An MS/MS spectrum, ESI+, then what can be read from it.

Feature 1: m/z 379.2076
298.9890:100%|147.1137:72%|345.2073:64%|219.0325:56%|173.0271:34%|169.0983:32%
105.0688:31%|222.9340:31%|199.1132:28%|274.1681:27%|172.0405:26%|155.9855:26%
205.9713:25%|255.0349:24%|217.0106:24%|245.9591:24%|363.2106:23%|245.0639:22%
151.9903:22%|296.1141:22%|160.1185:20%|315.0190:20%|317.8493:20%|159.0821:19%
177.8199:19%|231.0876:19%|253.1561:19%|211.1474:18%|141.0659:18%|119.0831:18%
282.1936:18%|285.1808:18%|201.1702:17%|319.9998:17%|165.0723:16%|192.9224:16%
Tentative composition C21H31O6+. A better scan would help confirm this. Some main peaks are unassigned, so the spectrum may be mixed. Elutes at 245 s. Collision energy 15.

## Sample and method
Acquired on: Waters SYNAPT G2-S
